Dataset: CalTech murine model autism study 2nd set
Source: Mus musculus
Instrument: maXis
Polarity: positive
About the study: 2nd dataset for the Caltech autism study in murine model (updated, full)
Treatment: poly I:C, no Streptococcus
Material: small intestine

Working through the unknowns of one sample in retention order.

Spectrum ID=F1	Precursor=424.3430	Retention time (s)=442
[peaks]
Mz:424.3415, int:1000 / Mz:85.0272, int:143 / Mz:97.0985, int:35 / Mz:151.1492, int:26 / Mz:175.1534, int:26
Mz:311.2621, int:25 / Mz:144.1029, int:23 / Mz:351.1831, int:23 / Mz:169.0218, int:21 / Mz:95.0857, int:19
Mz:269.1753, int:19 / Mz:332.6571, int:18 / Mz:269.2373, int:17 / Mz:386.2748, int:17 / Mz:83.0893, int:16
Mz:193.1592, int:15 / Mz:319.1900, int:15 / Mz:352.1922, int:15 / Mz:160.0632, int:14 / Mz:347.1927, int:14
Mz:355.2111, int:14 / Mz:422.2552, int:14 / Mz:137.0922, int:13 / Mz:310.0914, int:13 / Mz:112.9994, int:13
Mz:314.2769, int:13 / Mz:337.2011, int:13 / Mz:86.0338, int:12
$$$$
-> Ion formula probably C25H46NO4+.

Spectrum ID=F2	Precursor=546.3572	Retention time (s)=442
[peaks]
Mz:546.3538, int:1000, ion:C28H53NO7P+ (precursor) / Mz:184.0737, int:878, ion:C5H15NO4P+ / Mz:544.3383, int:522 / Mz:104.1074, int:262, ion:C5H14NO+ / Mz:339.2921, int:144
Mz:125.0000, int:121, ion:C2H6O4P+ / Mz:86.0968, int:101, ion:C5H12N+ / Mz:363.2856, int:73 / Mz:475.2138, int:72 / Mz:185.0760, int:66
Mz:459.2412, int:64 / Mz:528.3347, int:59 / Mz:485.2585, int:54 / Mz:146.9786, int:52 / Mz:207.9999, int:51, ion:C5H7NO6P+
Mz:184.0472, int:50 / Mz:460.2575, int:49 / Mz:340.2900, int:44 / Mz:497.6930, int:37 / Mz:140.0683, int:34
Mz:371.0295, int:34 / Mz:544.2826, int:34 / Mz:86.0616, int:31 / Mz:242.2832, int:31 / Mz:289.2455, int:31
Mz:438.1410, int:30 / Mz:507.9927, int:29 / Mz:195.0206, int:28
$$$$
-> Tentatively the lipid LPC 20:3 (C28H52NO7P, [M+H]+).

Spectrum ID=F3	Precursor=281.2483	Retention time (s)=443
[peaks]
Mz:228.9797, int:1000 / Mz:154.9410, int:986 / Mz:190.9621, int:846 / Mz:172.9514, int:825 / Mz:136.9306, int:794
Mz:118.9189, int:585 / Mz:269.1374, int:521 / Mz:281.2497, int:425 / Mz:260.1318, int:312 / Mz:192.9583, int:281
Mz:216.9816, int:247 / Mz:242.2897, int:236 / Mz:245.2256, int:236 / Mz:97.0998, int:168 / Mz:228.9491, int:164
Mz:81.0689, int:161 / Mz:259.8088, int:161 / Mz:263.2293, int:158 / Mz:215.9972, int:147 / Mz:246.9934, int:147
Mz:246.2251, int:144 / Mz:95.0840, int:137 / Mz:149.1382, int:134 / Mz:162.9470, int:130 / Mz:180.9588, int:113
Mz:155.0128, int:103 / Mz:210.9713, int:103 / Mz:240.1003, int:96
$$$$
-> Ion formula C18H33O2+; adduct and structure open. A better scan would help confirm this. Some main peaks are unassigned, so the spectrum may be mixed.

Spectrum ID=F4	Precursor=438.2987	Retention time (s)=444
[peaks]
Mz:438.2969, int:1000, ion:C21H45NO6P+ (precursor) / Mz:266.2842, int:354, ion:C18H36N+ / Mz:284.2973, int:150 / Mz:140.0678, int:107 / Mz:267.2918, int:79
Mz:420.2889, int:55, ion:C21H43NO5P+ (H2O lost) / Mz:285.3015, int:30 / Mz:155.0078, int:30 / Mz:198.0574, int:29 / Mz:395.2527, int:23
Mz:364.2640, int:22 / Mz:396.2440, int:14 / Mz:421.2979, int:14 / Mz:422.3095, int:14 / Mz:436.4690, int:13
Mz:83.0858, int:13 / Mz:397.2707, int:13 / Mz:414.2331, int:12 / Mz:141.0669, int:10 / Mz:151.0728, int:10
Mz:175.1074, int:10 / Mz:364.0724, int:10 / Mz:98.9807, int:10 / Mz:142.0231, int:10 / Mz:405.0834, int:10
Mz:408.7565, int:10 / Mz:221.9210, int:9 / Mz:85.0079, int:9
$$$$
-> Tentatively the lipid LPE O-16:1 (C21H44NO6P, [M+H]+).

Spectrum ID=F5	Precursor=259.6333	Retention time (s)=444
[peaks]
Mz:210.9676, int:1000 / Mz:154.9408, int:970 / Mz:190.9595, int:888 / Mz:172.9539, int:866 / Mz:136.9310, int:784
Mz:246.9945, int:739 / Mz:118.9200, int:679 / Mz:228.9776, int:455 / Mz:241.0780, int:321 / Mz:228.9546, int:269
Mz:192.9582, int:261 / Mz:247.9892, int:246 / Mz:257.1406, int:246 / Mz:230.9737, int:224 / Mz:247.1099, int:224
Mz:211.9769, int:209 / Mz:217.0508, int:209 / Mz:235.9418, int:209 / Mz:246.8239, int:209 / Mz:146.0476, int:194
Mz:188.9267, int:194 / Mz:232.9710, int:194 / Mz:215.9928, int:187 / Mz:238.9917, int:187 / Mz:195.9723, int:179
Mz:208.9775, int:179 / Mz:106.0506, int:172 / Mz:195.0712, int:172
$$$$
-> Reads as inorganic or metal-containing ion.

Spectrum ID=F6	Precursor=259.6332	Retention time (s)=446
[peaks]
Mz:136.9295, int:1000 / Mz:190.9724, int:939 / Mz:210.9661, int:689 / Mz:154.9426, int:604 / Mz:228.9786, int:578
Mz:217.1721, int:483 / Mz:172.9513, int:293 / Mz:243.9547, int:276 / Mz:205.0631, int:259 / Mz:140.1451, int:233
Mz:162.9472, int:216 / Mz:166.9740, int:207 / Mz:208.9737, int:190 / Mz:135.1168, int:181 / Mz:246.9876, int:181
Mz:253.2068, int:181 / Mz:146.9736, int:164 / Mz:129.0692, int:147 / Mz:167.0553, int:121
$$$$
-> Reads as inorganic or metal-containing ion.

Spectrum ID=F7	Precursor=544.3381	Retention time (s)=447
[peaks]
Mz:544.3380, int:1000, ion:C26H52NNaO7P+ (precursor) / Mz:485.2647, int:514, ion:C23H43NaO7P+ (C3H9N lost) / Mz:541.3309, int:361 / Mz:104.1070, int:335, ion:C5H14NO+ / Mz:541.8325, int:218
Mz:184.0738, int:134 / Mz:486.2698, int:134 / Mz:339.2890, int:105, ion:C21H39O3+ / Mz:542.3335, int:78 / Mz:146.9824, int:60, ion:C2H5NaO4P+
Mz:86.0966, int:56, ion:C5H12N+ / Mz:504.3455, int:28, ion:C26H51NO6P+ (HNaO lost) / Mz:475.2095, int:26 / Mz:542.8350, int:25 / Mz:105.1103, int:24
Mz:487.2709, int:22 / Mz:511.7971, int:20 / Mz:125.0023, int:19 / Mz:180.9584, int:19 / Mz:485.1845, int:18
Mz:340.2926, int:17 / Mz:512.2960, int:17 / Mz:339.2137, int:14 / Mz:541.2715, int:13 / Mz:162.9440, int:12
Mz:198.9697, int:11 / Mz:498.4919, int:11 / Mz:476.2136, int:11
$$$$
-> Likely formula C26H52NO7P ([M+Na]+, ion C26H52NNaO7P+).

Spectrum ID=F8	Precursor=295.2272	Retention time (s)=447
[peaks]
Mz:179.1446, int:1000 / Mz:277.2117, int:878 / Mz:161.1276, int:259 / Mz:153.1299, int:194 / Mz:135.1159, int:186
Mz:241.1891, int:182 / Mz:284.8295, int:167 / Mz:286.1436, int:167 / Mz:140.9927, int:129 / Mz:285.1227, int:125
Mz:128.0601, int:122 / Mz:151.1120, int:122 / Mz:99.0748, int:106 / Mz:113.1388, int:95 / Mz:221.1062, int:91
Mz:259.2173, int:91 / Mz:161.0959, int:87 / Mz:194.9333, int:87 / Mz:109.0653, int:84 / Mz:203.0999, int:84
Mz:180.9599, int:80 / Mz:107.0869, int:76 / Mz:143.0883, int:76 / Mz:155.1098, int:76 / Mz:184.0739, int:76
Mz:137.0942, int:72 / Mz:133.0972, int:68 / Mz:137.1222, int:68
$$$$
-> Likely formula C18H30O3 ([M+H]+, ion C18H31O3+). Some main peaks are unassigned, so the spectrum may be mixed.
